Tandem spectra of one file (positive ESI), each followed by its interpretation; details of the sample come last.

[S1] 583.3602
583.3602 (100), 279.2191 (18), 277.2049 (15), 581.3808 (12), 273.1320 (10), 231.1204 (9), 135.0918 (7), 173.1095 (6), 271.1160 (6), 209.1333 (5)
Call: By mass alone: 135.0918 C8H11N2+. RT = 6.3 min

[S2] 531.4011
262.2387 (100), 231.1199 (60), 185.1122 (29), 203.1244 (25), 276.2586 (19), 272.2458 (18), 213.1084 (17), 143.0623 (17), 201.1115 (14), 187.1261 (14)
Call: No annotation. RT = 6.9 min

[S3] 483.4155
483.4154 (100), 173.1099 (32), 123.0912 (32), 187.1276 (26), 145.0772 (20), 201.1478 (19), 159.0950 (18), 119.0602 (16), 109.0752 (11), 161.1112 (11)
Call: By mass alone: 123.0912 C7H11N2+, 119.0602 C7H7N2+, 109.0752 C6H9N2+. RT = 7.2 min

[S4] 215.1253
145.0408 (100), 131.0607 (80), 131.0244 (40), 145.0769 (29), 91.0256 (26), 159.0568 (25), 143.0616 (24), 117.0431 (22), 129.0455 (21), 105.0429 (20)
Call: Unknown. RT = 7.5 min

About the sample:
Sample origin: Russula americana or rhodocephala
Acquired on: impact HD
Extract: methanol
Material: mushroom fruiting body tissue
Setting: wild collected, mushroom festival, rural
Project: Mount Pisgah Mushrooms 2019 Samples
